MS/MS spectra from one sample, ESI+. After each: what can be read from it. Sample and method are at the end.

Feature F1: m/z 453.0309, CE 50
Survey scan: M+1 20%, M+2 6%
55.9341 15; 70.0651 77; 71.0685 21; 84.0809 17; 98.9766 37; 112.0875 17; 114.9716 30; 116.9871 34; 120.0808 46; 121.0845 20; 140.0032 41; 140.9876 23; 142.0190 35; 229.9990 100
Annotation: Small ions: 120.0808 C8H10N+, 84.0809 C5H10N+, 70.0651 C4H8N+. Possible markers: 120.0808 (phenylalanine immonium), 84.0809 (lysine or pipecolate immonium), 70.0651 (proline immonium). No confident formula. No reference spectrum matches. Retention time: 11.8 min.

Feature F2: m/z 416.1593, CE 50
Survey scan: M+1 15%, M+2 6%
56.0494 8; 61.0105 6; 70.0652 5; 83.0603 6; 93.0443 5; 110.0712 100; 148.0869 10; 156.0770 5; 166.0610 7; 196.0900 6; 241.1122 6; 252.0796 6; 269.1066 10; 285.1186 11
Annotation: [M+H]+ of C16H25N5O6S; a weak lead is CSCCC(N)C(=O)NC(Cc1cnc[nH]1)C(=O)NC(CCC(=O)O)C(=O)O or something close to it. Retention time: 11.8 min.
Candidates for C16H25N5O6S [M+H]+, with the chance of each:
CSCCC(N)C(=O)NC(Cc1cnc[nH]1)C(=O)NC(CCC(=O)O)C(=O)O 0.63
not listed 0.37
Annotated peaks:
285.1186 C11H17N4O5+
269.1066 C11H17N4O2S+
252.0796 C11H14N3O2S+
241.1122 C10H17N4OS+
196.0900 C9H14N3S+
166.0610 C7H8N3O2+
156.0770 C6H10N3O2+
148.0869 C8H10N3+
110.0712 C5H8N3+
93.0443 C5H5N2+
83.0603 C4H7N2+
70.0652 C4H8N+
61.0105 C2H5S+
56.0494 C3H6N+

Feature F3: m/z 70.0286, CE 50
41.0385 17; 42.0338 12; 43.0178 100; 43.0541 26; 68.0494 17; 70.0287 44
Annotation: Ion C3H4NO+, likely [M+H]+ of C3H3NO; structure open. The spectrum may be mixed. Retention time: 11.8 min.
Candidates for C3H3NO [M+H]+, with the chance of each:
Oxazole, c1cocn1 0.25
Isoxazole, c1cnoc1 0.05
not listed 0.70
Annotated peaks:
70.0287 C3H4NO+ precursor
43.0178 C2H3O+ (HCN lost)
42.0338 C2H4N+ (CO lost)

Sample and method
Species: Escherichia coli
Mass spectrometer: Thermo Orbitrap Exploris 240
Treatment: untreated growth control
Strain: clinical isolate
Time: 0 h
Material: culture supernatant
Data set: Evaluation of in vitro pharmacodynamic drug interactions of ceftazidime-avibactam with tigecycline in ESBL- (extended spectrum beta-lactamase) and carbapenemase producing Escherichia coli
